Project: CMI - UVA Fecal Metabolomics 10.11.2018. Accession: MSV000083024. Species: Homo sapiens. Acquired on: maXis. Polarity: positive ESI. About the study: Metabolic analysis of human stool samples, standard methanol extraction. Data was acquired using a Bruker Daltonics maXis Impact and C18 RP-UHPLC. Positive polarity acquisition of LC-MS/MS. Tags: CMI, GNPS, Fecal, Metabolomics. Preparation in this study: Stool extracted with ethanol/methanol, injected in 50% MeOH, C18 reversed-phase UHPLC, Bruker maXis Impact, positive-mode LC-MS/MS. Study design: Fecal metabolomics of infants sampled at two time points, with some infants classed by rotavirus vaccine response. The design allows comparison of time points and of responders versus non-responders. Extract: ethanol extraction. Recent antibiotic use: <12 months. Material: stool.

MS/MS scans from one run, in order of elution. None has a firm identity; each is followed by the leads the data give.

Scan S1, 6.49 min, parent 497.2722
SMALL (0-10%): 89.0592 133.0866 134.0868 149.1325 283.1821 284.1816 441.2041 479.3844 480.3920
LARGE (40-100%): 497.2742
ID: Small ions: 149.1325 C11H17+, 89.0592 C4H9O2+.

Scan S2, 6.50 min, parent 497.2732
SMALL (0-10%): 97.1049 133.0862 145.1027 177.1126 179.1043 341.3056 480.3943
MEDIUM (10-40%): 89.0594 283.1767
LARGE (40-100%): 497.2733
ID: Tentative composition C24H42NaO9+. Another ion of the same compound would help confirm this.

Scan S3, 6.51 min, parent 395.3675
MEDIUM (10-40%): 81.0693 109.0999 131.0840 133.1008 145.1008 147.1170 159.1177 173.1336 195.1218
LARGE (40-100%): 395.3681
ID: Tentative composition C29H47+. A better scan would help confirm this.

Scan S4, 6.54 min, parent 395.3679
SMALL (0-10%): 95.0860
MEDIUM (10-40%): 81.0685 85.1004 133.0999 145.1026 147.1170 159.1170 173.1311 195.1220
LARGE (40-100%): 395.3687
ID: The ion is C29H47+. A better scan would help confirm this.

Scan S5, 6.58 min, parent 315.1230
SMALL (0-10%): 106.0383 137.1342 159.0018 164.0810 195.1030 203.0660 279.1643
MEDIUM (10-40%): 150.0611
LARGE (40-100%): 105.0329 [C7H5O+] 149.0597 [C9H9O2+]
ID: Tentatively Diethylene glycol dibenzoate, O=C(OCCOCCOC(=O)c1ccccc1)c1ccccc1 (C18H18O5, [M+H]+). A better scan would help confirm this.
Structure candidates for C18H18O5 [M+H]+, most likely first: Diethylene glycol dibenzoate, O=C(OCCOCCOC(=O)c1ccccc1)c1ccccc1 57%; other 43%

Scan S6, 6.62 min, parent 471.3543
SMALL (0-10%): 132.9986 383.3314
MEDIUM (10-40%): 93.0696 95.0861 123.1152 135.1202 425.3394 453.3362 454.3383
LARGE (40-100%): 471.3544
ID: Tentative composition C24H47N4O5+. This spectrum alone may not be enough to confirm it.

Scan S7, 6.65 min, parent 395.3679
SMALL (0-10%): 81.0692 [C6H9+] 85.1004 [C6H13+] 107.0850 [C8H11+] 131.0849 [C10H11+] 173.1323 [C13H17+]
MEDIUM (10-40%): 133.1001 [C10H13+] 145.1010 [C11H13+] 147.1155 159.1174 [C12H15+]
LARGE (40-100%): 395.3685 [C29H47+ precursor]
ID: Tentative composition C29H47+. Class: Steroids and steroid derivatives.
Structure candidates, most likely first: Ikshusterol, CCC(CCC(C)C1CCC2C3C(O)C=C4CC(O)CCC4(C)C3CCC12C)C(C)C as [M+H-2H2O]+ 19%; Stigmast-4-ene-3,6-diol, CCC(CCC(C)C1CCC2C3CC(O)C4=CC(O)CCC4(C)C3CCC12C)C(C)C as [M+H-2H2O]+ 4%; CCC(CCC(C)C1CCC2C3C=CC4=CC=CCC4(C)C3CCC12C)C(C)C as [M+H]+ 4%; other 73%

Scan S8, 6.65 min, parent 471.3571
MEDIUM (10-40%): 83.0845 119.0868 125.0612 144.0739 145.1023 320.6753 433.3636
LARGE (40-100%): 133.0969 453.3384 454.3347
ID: Small ions: 133.0969 C5H13N2O2+.

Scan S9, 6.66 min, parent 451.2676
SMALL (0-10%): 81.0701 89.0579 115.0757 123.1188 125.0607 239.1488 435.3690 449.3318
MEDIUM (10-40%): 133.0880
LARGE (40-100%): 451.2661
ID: Small ions: 115.0757 C6H11O2+, 81.0701 C6H9+.

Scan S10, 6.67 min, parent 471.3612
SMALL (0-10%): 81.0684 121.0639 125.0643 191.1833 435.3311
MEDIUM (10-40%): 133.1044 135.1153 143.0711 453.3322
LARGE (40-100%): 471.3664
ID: Unassigned.

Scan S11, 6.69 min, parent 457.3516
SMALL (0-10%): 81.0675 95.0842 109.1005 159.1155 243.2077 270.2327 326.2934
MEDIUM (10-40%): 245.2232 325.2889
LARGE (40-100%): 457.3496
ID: Small ions: 109.1005 C8H13+.

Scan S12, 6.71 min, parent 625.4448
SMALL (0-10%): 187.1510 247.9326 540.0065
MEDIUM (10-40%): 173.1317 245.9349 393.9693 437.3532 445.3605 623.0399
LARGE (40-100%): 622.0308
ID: Small ions: 173.1317 C13H17+.

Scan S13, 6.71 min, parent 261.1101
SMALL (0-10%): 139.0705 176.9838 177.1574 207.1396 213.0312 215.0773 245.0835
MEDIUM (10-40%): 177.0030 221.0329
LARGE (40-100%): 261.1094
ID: Tentative composition C13H18NaO4+. A better scan would help confirm this.

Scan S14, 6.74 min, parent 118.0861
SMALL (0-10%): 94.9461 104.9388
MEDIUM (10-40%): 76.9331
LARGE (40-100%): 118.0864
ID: The ion is C5H12NO2+. A better scan would help confirm this.

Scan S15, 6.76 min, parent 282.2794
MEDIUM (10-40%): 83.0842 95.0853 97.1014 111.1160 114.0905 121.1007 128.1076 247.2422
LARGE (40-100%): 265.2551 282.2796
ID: The ion is C18H36NO+.

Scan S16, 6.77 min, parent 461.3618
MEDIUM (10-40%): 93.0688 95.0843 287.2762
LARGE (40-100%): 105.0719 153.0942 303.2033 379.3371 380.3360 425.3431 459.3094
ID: The ion is C29H49O4+. A better scan would help confirm this. Some main peaks are unassigned, so the spectrum may be mixed.

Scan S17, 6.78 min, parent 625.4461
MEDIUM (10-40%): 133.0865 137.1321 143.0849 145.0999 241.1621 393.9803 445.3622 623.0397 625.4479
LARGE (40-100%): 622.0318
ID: Small ions: 143.0849 C11H11+, 137.1321 C10H17+.

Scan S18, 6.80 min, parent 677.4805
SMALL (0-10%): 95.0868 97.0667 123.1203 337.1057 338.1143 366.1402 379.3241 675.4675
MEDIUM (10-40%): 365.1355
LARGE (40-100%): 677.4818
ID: Unassigned.

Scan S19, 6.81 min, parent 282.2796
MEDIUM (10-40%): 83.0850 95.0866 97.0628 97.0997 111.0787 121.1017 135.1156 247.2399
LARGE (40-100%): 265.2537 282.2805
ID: Losses from the precursor: NH3 to 265.2537. Small ions: 83.0850 C6H11+.

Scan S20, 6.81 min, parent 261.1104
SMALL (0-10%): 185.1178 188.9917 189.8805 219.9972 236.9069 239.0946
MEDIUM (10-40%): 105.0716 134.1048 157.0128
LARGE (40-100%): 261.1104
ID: Tentative composition C13H18NaO4+. A better scan would help confirm this.

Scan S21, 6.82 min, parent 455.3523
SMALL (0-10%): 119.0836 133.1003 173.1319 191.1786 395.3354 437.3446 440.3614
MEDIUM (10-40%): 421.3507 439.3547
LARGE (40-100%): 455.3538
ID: The ion is C30H47O3+.

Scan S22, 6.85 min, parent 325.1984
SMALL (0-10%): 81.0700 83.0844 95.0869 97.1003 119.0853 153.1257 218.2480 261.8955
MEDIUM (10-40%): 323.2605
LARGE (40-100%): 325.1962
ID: Tentative composition C16H30NaO5+. A better scan would help confirm this.

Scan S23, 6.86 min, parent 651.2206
SMALL (0-10%): 130.0802 133.1004 [C10H13+] 145.1004 [C11H13+] 164.0831 167.1129 647.4825
MEDIUM (10-40%): 338.1151 [C20H18O5+•] 648.4440 649.4292
LARGE (40-100%): 337.1058 [C20H17O5+]
ID: Tentative composition C36H36NaO10+.

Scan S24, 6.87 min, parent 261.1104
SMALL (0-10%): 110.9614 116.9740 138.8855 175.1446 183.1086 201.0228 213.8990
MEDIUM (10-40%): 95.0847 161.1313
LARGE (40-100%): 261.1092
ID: Tentative composition C13H18NaO4+. A better scan would help confirm this.

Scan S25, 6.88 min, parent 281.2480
MEDIUM (10-40%): 175.1490
LARGE (40-100%): 81.0696 [C6H9+] 83.0860 [C6H11+] 95.0856 [C7H11+] 97.0652 [C6H9O+] 97.1002 [C7H13+] 111.1182 119.0844 [C9H11+] 245.2291 263.2390
ID: The ion is C18H33O2+. Class: Fatty Acyls. A better scan would help confirm this.

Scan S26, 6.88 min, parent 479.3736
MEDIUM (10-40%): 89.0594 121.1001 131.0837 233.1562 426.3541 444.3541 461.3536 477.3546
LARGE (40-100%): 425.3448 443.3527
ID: The ion is C29H51O5+.

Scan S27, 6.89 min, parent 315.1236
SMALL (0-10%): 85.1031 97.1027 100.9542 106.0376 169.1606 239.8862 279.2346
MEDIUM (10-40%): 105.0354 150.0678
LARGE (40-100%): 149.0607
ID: The ion is C18H19O5+. A better scan would help confirm this.

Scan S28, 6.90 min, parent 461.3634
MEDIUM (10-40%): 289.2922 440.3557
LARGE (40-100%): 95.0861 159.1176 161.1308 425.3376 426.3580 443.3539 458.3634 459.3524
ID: Tentative composition C29H49O4+. Some main peaks are unassigned, so the spectrum may be mixed.

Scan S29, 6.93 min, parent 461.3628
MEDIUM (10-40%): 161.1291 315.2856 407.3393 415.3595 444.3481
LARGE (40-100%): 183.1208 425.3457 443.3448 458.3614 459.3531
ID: Tentative composition C29H49O4+. Some main peaks are unassigned, so the spectrum may be mixed.

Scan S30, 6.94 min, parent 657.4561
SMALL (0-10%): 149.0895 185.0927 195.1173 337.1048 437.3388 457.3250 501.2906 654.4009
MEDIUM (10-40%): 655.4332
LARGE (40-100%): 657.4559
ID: Not annotated.

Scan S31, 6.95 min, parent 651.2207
SMALL (0-10%): 223.1294 [C11H20NaO3+] 285.1402 313.2280 647.4417 647.4854 648.4295 649.4700
MEDIUM (10-40%): 215.1290 338.1081
LARGE (40-100%): 337.1040 [C18H18NaO5+]
ID: Tentative composition C36H36NaO10+.

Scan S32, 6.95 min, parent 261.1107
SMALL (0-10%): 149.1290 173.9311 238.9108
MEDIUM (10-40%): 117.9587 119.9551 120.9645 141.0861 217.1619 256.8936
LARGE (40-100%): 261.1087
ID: Tentative composition C13H18NaO4+. A better scan would help confirm this.

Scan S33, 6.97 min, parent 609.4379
MEDIUM (10-40%): 81.0682 157.1024 173.1350 215.1274 [C11H19O4+] 383.3687 394.3523 412.3683 [C29H48O+•] 429.3722 [C29H49O2+]
LARGE (40-100%): 393.3535 411.3614 [C29H47O+]
ID: Tentative composition C35H61O8+. A better scan would help confirm this.

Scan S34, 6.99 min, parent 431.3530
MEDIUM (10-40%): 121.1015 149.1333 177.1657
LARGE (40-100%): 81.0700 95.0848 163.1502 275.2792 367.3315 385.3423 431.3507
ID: Tentative composition C28H47O3+. Some main peaks are unassigned, so the spectrum may be mixed.
